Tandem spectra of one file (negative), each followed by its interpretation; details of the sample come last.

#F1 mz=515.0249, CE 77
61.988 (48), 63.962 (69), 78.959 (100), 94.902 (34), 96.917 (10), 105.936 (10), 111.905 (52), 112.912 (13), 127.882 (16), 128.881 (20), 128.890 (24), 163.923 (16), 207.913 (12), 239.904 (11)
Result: Likely inorganic or metal-containing ion. Confidence 0.80. Elutes at 270 s.

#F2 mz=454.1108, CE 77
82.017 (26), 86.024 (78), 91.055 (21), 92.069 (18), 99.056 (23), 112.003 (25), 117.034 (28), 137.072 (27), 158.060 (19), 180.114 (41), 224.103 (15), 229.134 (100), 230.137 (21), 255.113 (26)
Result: Best ion formula, uncertain: C19H24N3O6S2-. Confidence 0.59. Elutes at 269 s.
Assigned peaks: 255.113: C15H15N2O2-; 229.134: C14H17N2O-; 224.103: C10H14N3O3-; 180.114: C9H14N3O-; 158.060: C10H8NO-; 137.072: C7H9N2O-; 117.034: C8H5O-; 112.003: C4H2NO3-; 99.056: C4H7N2O-; 91.055: C7H7-; 86.024: C3H4NO2-; 82.017: C3H2N2O-•

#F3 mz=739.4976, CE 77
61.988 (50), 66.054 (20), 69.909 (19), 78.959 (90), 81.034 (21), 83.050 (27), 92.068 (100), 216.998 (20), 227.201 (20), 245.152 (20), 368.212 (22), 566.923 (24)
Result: No confident match or formula. Elutes at 270 s.

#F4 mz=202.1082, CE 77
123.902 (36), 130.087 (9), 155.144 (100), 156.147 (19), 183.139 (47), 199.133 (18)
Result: Best ion formula, uncertain: C9H16NO4-. The spectrum may be mixed. Elutes at 271 s.

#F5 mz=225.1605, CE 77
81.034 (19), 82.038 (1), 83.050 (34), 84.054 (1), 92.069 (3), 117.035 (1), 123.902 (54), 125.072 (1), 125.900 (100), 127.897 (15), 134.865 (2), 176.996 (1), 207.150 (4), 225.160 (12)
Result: Not annotated. Elutes at 272 s.

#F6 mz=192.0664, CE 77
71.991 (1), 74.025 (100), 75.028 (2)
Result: [M-H]- of C10H11NO3, probably Phenylacetylglycine, O=C(O)CNC(=O)Cc1ccccc1. Confidence 0.80. Elutes at 271 s.
Assigned peaks: 74.025: C2H4NO2- glycinate
Chance of each structure for C10H11NO3 [M-H]-: Phenylacetylglycine, O=C(O)CNC(=O)Cc1ccccc1, p=0.80; none of these, p=0.20

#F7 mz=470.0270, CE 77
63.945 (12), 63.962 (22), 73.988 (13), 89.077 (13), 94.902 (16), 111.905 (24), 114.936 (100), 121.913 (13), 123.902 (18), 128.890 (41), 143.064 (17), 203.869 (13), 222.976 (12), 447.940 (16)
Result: Likely inorganic or metal-containing ion. Confidence 0.65. Elutes at 273 s.

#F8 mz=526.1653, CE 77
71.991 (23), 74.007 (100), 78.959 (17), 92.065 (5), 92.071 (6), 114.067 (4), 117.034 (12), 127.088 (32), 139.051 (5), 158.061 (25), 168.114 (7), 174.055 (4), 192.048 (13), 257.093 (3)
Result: Likely formula C26H29N3O7S ([M-H]-, ion C26H28N3O7S-). Confidence 0.71. Elutes at 270 s.
Assigned peaks: 192.048: C10H10NOS-; 168.114: C8H14N3O-; 158.061: C10H8NO-; 139.051: C6H7N2O2-; 127.088: C6H11N2O-; 117.034: C8H5O-; 114.067: C4H8N3O-; 92.071: C3H10NO2-; 74.007: C2H4NS-; 71.991: C2H2NS-

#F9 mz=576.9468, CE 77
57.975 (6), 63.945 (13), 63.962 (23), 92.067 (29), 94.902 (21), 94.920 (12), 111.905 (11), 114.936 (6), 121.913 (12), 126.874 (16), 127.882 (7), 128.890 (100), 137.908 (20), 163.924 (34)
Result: Likely inorganic or metal-containing ion. Confidence 0.80. Elutes at 274 s.

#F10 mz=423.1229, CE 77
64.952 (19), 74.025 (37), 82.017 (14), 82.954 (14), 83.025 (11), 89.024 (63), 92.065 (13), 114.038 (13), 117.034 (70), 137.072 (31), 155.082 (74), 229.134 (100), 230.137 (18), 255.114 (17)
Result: Formula candidates: C19H23N2O7S- 0.60. If right, neutral C19H24N2O7S, [M-H]-. Under C19H23N2O7S-: main product ions: 255.114 C15H15N2O2-, 229.134 C14H17N2O-, 155.082 C7H11N2O2-, 137.072 C7H9N2O-, 117.034 C8H5O-, 114.038 C5H8NS-, 89.024 C3H5O3-, 83.025 C3H3N2O-, 74.025 C2H4NO2-. Elutes at 269 s.

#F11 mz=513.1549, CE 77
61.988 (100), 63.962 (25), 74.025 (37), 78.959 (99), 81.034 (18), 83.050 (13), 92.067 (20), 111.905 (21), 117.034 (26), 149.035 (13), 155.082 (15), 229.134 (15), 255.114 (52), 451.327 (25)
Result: Not annotated. Elutes at 270 s.

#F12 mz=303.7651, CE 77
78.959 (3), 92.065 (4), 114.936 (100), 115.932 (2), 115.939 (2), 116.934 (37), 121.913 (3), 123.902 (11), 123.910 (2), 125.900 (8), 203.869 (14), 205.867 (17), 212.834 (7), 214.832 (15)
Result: Likely inorganic or metal-containing ion. Confidence 0.80. Elutes at 273 s.

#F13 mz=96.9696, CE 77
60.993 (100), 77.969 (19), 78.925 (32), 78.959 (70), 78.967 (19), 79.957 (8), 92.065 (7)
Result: Neutral losses: H2O to 78.959, HCl to 60.993. Elutes at 275 s.

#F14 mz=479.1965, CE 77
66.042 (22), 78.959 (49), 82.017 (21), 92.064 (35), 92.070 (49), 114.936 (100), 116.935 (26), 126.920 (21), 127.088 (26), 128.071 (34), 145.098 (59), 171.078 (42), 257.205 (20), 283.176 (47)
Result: Best ion formula, uncertain: C22H31N4O6S-. Confidence 0.77. Elutes at 273 s.
Assigned peaks: 283.176: C13H23N4O3-; 171.078: C7H11N2O3-; 145.098: C6H13N2O2-; 128.071: C6H10NO2-; 127.088: C6H11N2O-; 92.064: C7H8-•; 82.017: C3H2N2O-•

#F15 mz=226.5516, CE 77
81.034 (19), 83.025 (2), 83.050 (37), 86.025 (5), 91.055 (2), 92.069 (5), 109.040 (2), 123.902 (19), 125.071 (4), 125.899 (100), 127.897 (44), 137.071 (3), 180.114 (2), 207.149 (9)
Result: Likely inorganic or metal-containing ion. Confidence 0.80. The spectrum may be mixed. Elutes at 272 s.

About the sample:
Acquired on: Thermo Q Exactive Orbitrap
Study design: Ovarian cancer cell lines OVCAR-5 and CaOV3 and their carboplatin-resistant derivatives were compared by untargeted metabolomics to find features of chemoresistance. Media-only controls, extraction blanks and pooled QCs were also run.
Sample metadata: method: MS/MS negative mode; run type: pooled QC; chromatography: HILIC; SeQuant ZIC-pHILIC (150 x 4.2 mm, 5 um); material: Cultured cells
Title: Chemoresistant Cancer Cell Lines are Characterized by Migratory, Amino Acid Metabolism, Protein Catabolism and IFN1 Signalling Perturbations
